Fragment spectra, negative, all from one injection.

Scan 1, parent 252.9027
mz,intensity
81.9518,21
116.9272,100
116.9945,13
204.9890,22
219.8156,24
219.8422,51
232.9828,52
Likely inorganic or metal-containing ion. (p = 0.80) The spectrum may be mixed. tR 8.1 min. CE 40.

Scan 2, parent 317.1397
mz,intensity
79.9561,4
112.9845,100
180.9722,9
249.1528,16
[M-H+HCOONa]- of C12H26O3S; a weak lead is 1-dodecanesulfonic acid, CCCCCCCCCCCCS(=O)(=O)O or something close to it. Likely class: Organic sulfonic acids and derivatives. This ion alone may not settle the call. (p = 0.68) The spectrum may be mixed. tR 8.1 min. CE 40.
Peak assignments: 112.9845 C2H2NaO4-; 249.1528 C12H25O3S-

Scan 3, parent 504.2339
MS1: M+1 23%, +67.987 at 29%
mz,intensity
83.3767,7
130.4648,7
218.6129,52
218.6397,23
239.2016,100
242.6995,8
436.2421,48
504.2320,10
Tentatively the lipid LPE 15:1 (C20H40NO7P, [M-H+HCOONa]-). This ion alone may not settle the call. (p = 0.68). tR 8.1 min. CE 40.
Peak assignments: 239.2016 C15H27O2-; 504.2320 precursor

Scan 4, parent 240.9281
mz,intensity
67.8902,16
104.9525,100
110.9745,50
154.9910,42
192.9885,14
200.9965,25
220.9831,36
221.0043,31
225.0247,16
Likely inorganic or metal-containing ion. (p = 0.80) The spectrum may be mixed. tR 8.1 min. CE 40.

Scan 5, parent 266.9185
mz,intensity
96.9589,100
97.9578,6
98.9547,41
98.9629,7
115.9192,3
Likely inorganic or metal-containing ion. (p = 0.80) The spectrum may be mixed. tR 8.1 min. CE 40.

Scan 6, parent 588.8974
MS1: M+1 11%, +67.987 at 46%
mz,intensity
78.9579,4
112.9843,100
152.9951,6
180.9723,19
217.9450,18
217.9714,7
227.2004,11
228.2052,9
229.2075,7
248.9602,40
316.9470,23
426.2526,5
Likely inorganic or metal-containing ion. (p = 0.80). tR 8.1 min. CE 40.

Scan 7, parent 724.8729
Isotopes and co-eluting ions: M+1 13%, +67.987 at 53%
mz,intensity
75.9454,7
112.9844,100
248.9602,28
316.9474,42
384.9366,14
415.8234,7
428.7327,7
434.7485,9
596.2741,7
Reads as salt cluster ion (C11H7O18F6Na8-). (p = 0.54). tR 8.1 min. CE 40.

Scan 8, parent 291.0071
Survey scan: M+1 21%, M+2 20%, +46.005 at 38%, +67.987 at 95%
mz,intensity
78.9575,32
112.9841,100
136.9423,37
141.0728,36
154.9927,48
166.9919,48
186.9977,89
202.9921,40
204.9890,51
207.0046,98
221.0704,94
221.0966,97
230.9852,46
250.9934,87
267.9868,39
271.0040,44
Best ion formula, uncertain: C12H4F5O3-. (p = 0.55). tR 8.1 min. CE 40.
Peak assignments: 112.9841 C2F3O2-

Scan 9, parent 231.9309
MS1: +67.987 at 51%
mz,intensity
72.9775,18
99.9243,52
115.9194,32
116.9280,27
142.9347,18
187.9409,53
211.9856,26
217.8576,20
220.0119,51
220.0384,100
Likely inorganic or metal-containing ion. (p = 0.65). tR 8.1 min. CE 40.

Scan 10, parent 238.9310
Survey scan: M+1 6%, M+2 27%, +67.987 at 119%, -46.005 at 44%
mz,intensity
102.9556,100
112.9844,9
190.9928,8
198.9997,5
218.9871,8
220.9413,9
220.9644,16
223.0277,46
Reads as salt cluster ion (C3H3O6ClNa3-). (p = 0.93). tR 8.1 min. CE 40.

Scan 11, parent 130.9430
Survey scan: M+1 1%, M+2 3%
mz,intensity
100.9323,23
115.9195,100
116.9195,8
Likely inorganic or metal-containing ion. (p = 0.80). tR 8.1 min. CE 40.

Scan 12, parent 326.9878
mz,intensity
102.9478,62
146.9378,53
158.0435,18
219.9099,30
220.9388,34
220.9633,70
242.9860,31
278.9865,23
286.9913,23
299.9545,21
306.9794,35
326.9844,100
Likely inorganic or metal-containing ion. (p = 0.65) The spectrum may be mixed. tR 8.1 min. CE 40.

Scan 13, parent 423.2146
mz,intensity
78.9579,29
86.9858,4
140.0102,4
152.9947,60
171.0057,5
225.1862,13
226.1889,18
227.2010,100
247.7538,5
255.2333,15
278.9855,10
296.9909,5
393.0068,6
Best ion formula, uncertain: C19H36O8P-. Likely class: Glycerophospholipids. (p = 0.60) The spectrum may be mixed. tR 8.1 min. CE 40.
Peak assignments: 78.9579 O3P-; 152.9947 C3H6O5P-; 225.1862 C14H25O2-; 227.2010 C14H27O2-; 255.2333 C16H31O2-

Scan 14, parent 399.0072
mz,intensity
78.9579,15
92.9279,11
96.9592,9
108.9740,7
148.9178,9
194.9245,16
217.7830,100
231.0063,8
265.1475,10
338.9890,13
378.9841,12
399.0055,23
Likely inorganic or metal-containing ion. (p = 0.65) The spectrum may be mixed. tR 8.2 min. CE 40.

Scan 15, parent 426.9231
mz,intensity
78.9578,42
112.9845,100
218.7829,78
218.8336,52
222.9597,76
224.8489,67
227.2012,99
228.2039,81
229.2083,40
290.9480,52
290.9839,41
Likely inorganic or metal-containing ion. (p = 0.65) The spectrum may be mixed. tR 8.2 min. CE 40.

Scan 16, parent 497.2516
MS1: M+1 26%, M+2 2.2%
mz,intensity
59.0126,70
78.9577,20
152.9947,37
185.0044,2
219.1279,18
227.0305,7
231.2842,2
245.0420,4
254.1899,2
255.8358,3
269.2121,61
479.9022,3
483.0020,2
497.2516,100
Best ion formula, uncertain: C22H42O10P-. tR 8.2 min. CE 40.
Peak assignments: 59.0126 C2H3O2-; 78.9577 O3P-; 152.9947 C3H6O5P-; 227.0305 C6H12O7P-; 269.2121 C16H29O3-; 497.2516 precursor

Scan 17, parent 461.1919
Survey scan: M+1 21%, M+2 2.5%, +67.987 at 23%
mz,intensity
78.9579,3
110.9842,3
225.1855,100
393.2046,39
Likely formula C18H35O7P ([M-H+HCOONa]-, ion C19H35NaO9P-). This ion alone may not settle the call. (p = 0.76). tR 8.2 min. CE 40.
Peak assignments: 225.1855 C14H25O2-

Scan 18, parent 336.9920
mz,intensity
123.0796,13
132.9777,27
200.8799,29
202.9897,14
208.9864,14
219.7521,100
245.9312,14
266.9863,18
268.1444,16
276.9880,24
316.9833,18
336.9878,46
Likely inorganic or metal-containing ion. (p = 0.65) The spectrum may be mixed. tR 8.2 min. CE 40.

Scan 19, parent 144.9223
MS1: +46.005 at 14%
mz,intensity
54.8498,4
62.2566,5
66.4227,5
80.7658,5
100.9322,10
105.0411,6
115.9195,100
Likely inorganic or metal-containing ion. A better scan would help confirm this. (p = 0.69). tR 8.2 min. CE 40.

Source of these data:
Source: Edwardsiella tarda
Mass spectrometer: Agilent 6470A
Material: Bacterial cells
Medium: M9 minimal medium
Treatment: exogenous L-arginine
Strain: ATCC 15947
Time: 5 h
Sample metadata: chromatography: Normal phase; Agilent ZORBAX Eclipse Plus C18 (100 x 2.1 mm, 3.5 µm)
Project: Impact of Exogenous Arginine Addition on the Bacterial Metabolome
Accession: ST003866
